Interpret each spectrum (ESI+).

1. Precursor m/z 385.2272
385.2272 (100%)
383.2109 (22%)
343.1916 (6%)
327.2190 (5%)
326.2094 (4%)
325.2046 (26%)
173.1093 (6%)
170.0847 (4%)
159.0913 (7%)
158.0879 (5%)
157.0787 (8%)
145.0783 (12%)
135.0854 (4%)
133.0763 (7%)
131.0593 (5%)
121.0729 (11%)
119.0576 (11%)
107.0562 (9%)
Precursor loses C2H4O2 to 325.2046. By mass alone: 159.0913 C10H11N2+, 133.0763 C8H9N2+. No formula scored well. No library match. Elutes at 321 s.

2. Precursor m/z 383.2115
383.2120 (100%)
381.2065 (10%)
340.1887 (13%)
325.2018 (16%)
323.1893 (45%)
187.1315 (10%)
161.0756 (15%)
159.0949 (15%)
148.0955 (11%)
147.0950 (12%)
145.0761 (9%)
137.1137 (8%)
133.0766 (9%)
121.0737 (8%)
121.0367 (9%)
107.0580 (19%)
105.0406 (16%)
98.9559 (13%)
Precursor loses C2H4O2 to 323.1893. By mass alone: 145.0761 C9H9N2+, 133.0766 C8H9N2+. No formula scored well. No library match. Elutes at 308 s.

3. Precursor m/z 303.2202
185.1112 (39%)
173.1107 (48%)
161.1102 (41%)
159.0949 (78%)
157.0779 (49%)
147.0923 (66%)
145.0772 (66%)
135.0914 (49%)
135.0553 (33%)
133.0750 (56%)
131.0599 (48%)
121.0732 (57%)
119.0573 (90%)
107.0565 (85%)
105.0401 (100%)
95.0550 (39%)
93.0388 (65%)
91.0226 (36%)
By mass alone: 147.0923 C9H11N2+. No formula scored well. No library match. Elutes at 305 s.

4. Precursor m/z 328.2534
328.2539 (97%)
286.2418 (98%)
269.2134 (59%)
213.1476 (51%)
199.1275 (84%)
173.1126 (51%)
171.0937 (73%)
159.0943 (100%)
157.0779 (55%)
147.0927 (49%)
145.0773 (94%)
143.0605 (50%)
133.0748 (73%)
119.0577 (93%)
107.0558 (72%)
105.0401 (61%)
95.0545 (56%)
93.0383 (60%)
Precursor loses C2H2O to 286.2418. No formula scored well. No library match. Elutes at 302 s.

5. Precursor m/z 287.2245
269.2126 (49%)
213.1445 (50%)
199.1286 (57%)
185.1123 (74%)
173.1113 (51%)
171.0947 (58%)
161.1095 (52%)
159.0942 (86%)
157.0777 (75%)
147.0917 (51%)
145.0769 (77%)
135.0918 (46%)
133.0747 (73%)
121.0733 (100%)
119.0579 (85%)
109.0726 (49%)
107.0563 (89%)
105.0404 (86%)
Precursor loses H2O to 269.2126. By mass alone: 147.0917 C9H11N2+, 135.0918 C8H11N2+. No formula scored well. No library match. Elutes at 303 s.

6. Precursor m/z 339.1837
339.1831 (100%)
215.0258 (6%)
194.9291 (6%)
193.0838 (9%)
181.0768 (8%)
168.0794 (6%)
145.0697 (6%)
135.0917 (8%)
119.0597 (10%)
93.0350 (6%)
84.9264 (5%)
[M+Na]+ of C22H24N2; best candidate, uncertain: Pipequaline, c1ccc(-c2cc(CCC3CCNCC3)c3ccccc3n2)cc1. Elutes at 312 s.

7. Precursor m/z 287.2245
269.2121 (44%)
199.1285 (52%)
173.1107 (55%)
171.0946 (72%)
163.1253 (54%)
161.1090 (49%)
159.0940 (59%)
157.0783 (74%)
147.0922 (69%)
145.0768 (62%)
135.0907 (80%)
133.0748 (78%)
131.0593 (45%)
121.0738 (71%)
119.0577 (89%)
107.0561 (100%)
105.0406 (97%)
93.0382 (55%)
By mass alone: 147.0922 C9H11N2+. No formula scored well. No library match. Elutes at 313 s.

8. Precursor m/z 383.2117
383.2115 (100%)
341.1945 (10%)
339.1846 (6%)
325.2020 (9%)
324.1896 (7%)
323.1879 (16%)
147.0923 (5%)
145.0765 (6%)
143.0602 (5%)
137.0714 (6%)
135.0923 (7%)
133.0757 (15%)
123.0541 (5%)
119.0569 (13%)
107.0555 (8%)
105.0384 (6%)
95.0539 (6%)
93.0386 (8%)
Best ion formula, uncertain: C26H27N2O+. Possibly formed in the source. Elutes at 307 s.

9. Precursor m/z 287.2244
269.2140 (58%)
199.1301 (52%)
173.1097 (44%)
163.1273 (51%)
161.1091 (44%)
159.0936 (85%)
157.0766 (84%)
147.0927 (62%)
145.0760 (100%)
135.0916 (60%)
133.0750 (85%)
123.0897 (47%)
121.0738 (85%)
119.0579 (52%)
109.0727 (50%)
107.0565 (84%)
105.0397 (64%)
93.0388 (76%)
Precursor loses H2O to 269.2140. By mass alone: 157.0766 C10H9N2+, 145.0760 C9H9N2+, 135.0916 C8H11N2+. No formula scored well. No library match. Elutes at 302 s.

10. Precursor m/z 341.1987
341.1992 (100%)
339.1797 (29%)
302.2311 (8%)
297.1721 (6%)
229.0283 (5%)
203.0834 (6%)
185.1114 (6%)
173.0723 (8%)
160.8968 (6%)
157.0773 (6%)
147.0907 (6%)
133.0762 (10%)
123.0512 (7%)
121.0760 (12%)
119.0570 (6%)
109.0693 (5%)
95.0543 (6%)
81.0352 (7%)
By mass alone: 133.0762 C8H9N2+, 121.0760 C7H9N2+. No formula scored well. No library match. Elutes at 323 s.

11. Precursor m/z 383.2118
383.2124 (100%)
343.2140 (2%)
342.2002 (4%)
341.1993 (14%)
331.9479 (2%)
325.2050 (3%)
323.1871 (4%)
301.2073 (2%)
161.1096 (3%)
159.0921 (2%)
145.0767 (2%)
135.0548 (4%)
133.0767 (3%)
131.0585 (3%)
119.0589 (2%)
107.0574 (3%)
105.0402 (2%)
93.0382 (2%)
Best ion formula, uncertain: C26H27N2O+. Possibly formed in the source. Elutes at 305 s.

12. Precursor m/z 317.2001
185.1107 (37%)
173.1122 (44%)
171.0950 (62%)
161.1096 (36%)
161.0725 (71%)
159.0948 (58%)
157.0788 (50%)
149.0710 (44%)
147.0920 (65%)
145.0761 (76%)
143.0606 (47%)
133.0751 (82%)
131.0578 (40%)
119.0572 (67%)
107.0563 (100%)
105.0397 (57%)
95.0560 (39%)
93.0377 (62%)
By mass alone: 147.0920 C9H11N2+, 145.0761 C9H9N2+, 143.0606 C9H7N2+. No formula scored well. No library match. Elutes at 307 s.

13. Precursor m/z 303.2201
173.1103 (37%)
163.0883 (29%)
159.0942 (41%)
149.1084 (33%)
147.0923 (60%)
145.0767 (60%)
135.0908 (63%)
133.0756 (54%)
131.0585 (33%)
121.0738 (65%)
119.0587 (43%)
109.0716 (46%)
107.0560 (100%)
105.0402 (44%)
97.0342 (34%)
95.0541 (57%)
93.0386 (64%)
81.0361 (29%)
No formula scored well. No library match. Elutes at 323 s.

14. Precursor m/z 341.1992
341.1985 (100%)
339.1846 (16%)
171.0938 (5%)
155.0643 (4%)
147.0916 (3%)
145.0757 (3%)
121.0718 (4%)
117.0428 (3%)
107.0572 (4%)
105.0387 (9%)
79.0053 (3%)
By mass alone: 147.0916 C9H11N2+, 145.0757 C9H9N2+. No formula scored well. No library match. Elutes at 321 s.

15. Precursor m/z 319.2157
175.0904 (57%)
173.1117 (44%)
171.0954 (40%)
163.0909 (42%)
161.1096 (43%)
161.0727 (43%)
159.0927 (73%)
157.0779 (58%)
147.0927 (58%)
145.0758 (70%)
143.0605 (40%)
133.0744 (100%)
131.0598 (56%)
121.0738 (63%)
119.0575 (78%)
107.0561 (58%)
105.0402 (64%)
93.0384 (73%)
By mass alone: 145.0758 C9H9N2+, 143.0605 C9H7N2+, 131.0598 C8H7N2+. No formula scored well. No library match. Elutes at 318 s.

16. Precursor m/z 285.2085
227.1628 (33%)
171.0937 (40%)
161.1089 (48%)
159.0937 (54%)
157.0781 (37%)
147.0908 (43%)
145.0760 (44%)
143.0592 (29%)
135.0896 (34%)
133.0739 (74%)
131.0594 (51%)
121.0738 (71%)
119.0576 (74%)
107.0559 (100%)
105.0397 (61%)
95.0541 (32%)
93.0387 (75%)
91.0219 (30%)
By mass alone: 145.0760 C9H9N2+. No formula scored well. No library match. Elutes at 324 s.

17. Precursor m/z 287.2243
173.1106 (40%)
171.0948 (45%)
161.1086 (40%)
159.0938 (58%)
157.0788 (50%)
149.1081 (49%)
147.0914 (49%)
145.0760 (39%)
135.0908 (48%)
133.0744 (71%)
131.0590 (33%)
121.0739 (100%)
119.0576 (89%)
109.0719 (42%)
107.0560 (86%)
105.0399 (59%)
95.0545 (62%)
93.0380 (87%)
By mass alone: 147.0914 C9H11N2+, 145.0760 C9H9N2+. No formula scored well. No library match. Elutes at 310 s.

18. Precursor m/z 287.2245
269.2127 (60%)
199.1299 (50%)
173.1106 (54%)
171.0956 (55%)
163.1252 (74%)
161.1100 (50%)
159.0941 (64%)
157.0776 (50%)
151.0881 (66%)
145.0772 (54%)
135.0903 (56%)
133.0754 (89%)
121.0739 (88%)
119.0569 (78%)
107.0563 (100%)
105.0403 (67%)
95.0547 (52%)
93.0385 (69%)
Precursor loses H2O to 269.2127. No formula scored well. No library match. Elutes at 301 s.

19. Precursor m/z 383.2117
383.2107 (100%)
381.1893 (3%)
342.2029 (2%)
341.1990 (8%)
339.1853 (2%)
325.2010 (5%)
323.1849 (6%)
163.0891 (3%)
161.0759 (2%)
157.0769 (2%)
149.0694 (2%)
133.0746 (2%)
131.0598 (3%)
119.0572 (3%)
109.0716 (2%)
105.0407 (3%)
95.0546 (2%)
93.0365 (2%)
By mass alone: 131.0598 C8H7N2+. No formula scored well. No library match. Elutes at 320 s.

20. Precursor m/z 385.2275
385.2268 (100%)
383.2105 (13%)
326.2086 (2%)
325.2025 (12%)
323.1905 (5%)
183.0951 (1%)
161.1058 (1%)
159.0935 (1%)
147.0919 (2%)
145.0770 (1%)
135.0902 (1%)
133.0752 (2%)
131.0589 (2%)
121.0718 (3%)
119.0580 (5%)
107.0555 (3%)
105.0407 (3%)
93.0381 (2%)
By mass alone: 147.0919 C9H11N2+. No formula scored well. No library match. Elutes at 324 s.

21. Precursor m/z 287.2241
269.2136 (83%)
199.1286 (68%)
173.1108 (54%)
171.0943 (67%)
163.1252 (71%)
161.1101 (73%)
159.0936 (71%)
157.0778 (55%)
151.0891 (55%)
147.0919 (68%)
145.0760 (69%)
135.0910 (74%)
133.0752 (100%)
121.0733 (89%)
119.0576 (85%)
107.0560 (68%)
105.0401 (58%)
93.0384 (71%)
Precursor loses H2O to 269.2136. By mass alone: 147.0919 C9H11N2+, 145.0760 C9H9N2+. No formula scored well. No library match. Elutes at 299 s.

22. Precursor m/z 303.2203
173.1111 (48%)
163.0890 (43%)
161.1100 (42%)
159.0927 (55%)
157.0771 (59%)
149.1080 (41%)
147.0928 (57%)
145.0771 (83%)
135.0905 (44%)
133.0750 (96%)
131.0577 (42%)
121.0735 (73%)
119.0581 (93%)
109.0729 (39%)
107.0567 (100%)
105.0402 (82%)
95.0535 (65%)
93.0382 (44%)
No formula scored well. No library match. Elutes at 325 s.

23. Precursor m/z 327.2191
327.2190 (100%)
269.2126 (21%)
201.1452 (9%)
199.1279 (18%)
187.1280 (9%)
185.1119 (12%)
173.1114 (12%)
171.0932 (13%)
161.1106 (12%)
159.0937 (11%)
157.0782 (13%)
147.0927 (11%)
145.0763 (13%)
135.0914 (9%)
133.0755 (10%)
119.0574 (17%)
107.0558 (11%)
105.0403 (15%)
By mass alone: 145.0763 C9H9N2+, 135.0914 C8H11N2+, 133.0755 C8H9N2+. No formula scored well. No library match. Elutes at 313 s.

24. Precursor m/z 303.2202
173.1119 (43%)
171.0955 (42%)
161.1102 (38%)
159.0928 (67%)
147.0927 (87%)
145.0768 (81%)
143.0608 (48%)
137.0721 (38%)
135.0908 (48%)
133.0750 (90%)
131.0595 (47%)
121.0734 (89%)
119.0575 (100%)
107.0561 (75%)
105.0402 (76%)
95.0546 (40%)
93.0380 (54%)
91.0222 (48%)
By mass alone: 143.0608 C9H7N2+. No formula scored well. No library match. Elutes at 304 s.

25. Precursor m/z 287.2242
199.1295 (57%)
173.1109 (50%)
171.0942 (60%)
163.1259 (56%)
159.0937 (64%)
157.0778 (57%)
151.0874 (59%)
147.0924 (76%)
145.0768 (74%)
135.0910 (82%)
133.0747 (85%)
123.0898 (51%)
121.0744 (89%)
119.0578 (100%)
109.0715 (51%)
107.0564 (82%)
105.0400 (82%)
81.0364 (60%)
No formula scored well. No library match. Elutes at 315 s.

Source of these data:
Sample origin: Sarcophyton glaucum
Mass spectrometer: maXis
Study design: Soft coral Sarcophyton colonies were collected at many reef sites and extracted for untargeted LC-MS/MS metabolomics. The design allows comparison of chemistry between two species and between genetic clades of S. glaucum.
Preparation in this study: Dried coral extracted with dichloromethane-methanol (1:1); internal standard added; reverse-phase C18 LC, ESI positive, maXis QTOF.
Sample metadata: extract: dichloromethane-methanol (1:1); genotype: clade F; material: soft coral tissue, dried; latitude and longitude as deposited: 7.31 N, 134.52 E; method: C18 reverse phase, ESI positive, maXis
Study: Sarcophyton coral samples from Palau
Repository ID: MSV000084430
